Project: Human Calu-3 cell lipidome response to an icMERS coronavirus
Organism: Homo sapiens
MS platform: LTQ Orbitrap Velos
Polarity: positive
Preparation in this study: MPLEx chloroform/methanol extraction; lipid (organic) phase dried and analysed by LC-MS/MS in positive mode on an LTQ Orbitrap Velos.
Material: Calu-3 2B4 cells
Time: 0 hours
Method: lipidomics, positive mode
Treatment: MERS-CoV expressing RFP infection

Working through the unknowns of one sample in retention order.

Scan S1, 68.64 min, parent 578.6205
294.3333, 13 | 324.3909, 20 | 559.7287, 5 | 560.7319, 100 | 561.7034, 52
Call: The ion is C39H80NO+. This scan alone may not settle the call.

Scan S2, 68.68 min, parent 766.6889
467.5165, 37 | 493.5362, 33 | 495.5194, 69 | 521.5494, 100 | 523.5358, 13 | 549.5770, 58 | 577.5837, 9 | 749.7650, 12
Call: The ion is C47H92NO6+. This scan alone may not settle the call.

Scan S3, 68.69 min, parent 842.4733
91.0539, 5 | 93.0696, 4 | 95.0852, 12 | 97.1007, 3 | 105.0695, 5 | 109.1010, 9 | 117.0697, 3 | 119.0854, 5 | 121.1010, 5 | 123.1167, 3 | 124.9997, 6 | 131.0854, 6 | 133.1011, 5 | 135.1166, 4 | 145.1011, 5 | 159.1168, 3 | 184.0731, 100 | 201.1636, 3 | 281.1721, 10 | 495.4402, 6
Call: Small ions: 131.0854 C10H11+, 119.0854 C9H11+, 109.1010 C8H13+, 95.0852 C7H11+.

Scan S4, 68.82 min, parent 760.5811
183.9912, 100 "C7H5O4P+•" | 524.6188, 3 | 741.8557, 5 | 742.8093, 10
Call: The ion is C42H83NO8P+. This scan alone may not settle the call. Estimated probability 0.94.

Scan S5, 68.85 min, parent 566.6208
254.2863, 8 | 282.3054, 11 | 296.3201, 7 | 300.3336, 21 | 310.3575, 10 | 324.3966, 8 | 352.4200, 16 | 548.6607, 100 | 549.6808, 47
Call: The ion is C38H80NO+. This scan alone may not settle the call.

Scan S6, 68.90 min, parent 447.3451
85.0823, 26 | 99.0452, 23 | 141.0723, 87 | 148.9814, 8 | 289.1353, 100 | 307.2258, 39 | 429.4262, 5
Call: Tentative composition C28H47O4+. Much of the strong signal is not assigned to this ion.

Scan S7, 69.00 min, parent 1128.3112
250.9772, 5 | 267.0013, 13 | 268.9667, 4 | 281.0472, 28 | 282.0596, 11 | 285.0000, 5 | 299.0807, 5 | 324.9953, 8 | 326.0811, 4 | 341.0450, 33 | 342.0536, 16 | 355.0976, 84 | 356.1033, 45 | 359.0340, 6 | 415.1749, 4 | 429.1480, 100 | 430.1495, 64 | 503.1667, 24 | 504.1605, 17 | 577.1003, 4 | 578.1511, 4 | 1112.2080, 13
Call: Reads as siloxane background ion. This scan alone may not settle the call. Estimated probability 0.93.

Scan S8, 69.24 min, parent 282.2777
95.0853, 8 "C7H11+" | 97.1010, 12 "C7H13+" | 100.0756, 6 "C5H10NO+" | 109.1011, 8 "C8H13+" | 111.0805, 5 "C7H11O+" | 111.1168, 9 "C8H15+" | 114.0914, 10 "C6H12NO+" | 121.1013, 8 "C9H13+" | 123.1169, 5 "C9H15+" | 125.0962, 5 "C8H13O+" | 128.1071, 8 "C7H14NO+" | 135.1169, 11 "C10H15+" | 139.1120, 4 "C9H15O+" | 142.1228, 6 "C8H16NO+" | 149.1326, 10 "C11H17+" | 156.1385, 5 "C9H18NO+" | 163.1483, 7 | 170.1541, 4 "C10H20NO+" | 177.1639, 5 | 247.2423, 35 "C18H31+ (H2O + NH3 lost)" | 265.2528, 31 "C18H33O+ (NH3 lost)" | 282.2794, 100 "C18H36NO+ (precursor)"
Call: Tentatively the lipid FA 18:1 amide (C18H35NO, [M+H]+). Estimated probability 0.61.

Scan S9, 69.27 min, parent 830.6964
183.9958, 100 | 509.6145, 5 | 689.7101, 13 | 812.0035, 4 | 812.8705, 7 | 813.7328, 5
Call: Tentative composition C48H97NO7P+. This scan alone may not settle the call.

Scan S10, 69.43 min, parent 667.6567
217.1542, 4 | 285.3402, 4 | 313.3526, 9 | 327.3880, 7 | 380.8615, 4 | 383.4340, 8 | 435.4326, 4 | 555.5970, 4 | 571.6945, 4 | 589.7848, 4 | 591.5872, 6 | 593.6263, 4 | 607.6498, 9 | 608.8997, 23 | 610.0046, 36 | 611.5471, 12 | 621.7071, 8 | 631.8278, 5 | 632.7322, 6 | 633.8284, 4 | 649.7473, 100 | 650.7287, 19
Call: Reads as inorganic or metal-containing ion. Estimated probability 0.65.

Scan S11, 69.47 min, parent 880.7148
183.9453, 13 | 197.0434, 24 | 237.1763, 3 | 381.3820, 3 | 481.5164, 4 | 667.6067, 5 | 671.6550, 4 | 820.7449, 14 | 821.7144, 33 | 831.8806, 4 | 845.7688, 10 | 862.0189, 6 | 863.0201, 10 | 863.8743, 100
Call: Tentative composition C52H99NO7P+. This scan alone may not settle the call. Much of the strong signal is not assigned to this ion.

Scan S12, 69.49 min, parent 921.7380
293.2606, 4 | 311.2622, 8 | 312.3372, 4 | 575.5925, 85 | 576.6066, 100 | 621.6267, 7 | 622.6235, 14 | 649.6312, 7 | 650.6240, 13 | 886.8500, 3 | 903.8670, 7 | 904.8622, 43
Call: Tentative composition C54H102N2O7P+. Another ion of the same compound would help confirm this.

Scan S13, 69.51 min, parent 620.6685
284.2948, 8 "C18H38NO+" | 284.3309, 1 "C19H42N+" | 312.3263, 4 "C20H42NO+" | 313.3297, 1 | 340.3578, 11 "C22H46NO+" | 341.3605, 1 | 620.6705, 100 "C42H86NO+ (precursor)"
Call: Tentative composition C42H86NO+. Estimated probability 0.67.
Ranked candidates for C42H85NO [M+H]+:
N-icosyldocosanamide, CCCCCCCCCCCCCCCCCCCCCC(=O)NCCCCCCCCCCCCCCCCCCCC, p=0.30
N-docosylicosanamide, CCCCCCCCCCCCCCCCCCCCCCNC(=O)CCCCCCCCCCCCCCCCCCC, p=0.12
N-tetracosyloctadecanamide, CCCCCCCCCCCCCCCCCCCCCCCCNC(=O)CCCCCCCCCCCCCCCCC, p=0.06
not listed, p=0.52

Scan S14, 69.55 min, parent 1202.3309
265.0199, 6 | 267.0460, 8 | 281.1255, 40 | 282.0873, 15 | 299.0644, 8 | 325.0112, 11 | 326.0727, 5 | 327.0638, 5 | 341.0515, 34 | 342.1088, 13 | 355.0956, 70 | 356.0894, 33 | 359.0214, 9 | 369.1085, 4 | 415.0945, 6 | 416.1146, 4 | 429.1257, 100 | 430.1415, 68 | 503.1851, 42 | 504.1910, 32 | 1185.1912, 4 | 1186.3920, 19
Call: Reads as siloxane background ion. This scan alone may not settle the call. Estimated probability 0.93.

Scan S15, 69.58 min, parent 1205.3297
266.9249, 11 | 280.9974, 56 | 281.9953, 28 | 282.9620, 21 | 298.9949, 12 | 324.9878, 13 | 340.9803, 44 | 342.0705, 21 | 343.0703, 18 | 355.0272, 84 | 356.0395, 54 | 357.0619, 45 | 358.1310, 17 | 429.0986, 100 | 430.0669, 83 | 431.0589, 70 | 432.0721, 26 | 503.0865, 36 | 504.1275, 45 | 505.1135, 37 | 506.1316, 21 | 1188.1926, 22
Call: Reads as siloxane background ion. This scan alone may not settle the call. Estimated probability 0.93.

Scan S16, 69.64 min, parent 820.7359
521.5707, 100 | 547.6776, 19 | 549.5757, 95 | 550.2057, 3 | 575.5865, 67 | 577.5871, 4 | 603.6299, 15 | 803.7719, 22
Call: Tentative composition C51H98NO6+. This scan alone may not settle the call.

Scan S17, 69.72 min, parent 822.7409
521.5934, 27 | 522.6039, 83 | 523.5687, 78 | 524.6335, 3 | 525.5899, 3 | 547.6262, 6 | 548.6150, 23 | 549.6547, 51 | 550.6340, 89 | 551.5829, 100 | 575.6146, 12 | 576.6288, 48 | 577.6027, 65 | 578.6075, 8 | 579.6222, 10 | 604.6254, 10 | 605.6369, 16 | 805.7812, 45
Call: Tentative composition C51H98NO6+. What was isolated is the M+2 isotope of that ion.

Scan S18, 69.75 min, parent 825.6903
95.0853, 41 "C7H11+" | 97.1009, 18 "C7H13+" | 109.1010, 27 "C8H13+" | 111.1167, 11 "C8H15+" | 121.1011, 25 "C9H13+" | 123.1167, 17 "C9H15+" | 135.1168, 23 "C10H15+" | 137.1325, 10 "C10H17+" | 149.1324, 12 "C11H17+" | 184.0730, 11 "C9H12O4+•" | 237.2212, 14 "C16H29O+" | 265.2527, 12 "C18H33O+" | 521.4562, 48 | 543.4385, 19 | 547.4717, 18 | 549.4871, 51 | 550.4910, 11 | 569.4537, 9 "C35H62NaO4+" | 571.4692, 19 | 575.5032, 29 | 597.4849, 15 "C37H66NaO4+" | 825.6932, 100 "C51H94NaO6+ (precursor)"
Call: Likely formula C51H94O6 ([M+Na]+, ion C51H94NaO6+). Likely class: Glycerolipids. Estimated probability 0.89.

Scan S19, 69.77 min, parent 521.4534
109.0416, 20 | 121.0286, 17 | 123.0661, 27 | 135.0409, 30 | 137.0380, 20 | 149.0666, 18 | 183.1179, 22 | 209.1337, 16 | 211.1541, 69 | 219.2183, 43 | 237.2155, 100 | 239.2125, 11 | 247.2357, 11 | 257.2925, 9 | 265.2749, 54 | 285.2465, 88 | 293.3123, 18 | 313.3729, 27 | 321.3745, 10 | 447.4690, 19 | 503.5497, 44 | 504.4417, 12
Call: The ion is C33H61O4+. This scan alone may not settle the call.

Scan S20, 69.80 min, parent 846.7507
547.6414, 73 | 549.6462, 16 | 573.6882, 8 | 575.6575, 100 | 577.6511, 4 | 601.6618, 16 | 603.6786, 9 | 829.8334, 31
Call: Tentative composition C53H100NO6+.

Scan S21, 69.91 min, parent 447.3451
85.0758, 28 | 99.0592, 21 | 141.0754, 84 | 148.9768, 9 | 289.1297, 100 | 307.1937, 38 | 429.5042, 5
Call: Tentative composition C28H47O4+. Much of the strong signal is not assigned to this ion.

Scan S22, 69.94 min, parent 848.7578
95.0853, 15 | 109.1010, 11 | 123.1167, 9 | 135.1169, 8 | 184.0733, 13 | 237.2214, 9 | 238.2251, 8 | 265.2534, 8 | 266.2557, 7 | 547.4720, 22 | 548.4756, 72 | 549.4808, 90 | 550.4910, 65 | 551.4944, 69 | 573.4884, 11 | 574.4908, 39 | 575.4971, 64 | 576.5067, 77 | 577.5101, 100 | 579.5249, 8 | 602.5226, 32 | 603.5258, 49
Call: The ion is C53H100NO6+. What was isolated is the M+2 isotope of that ion.
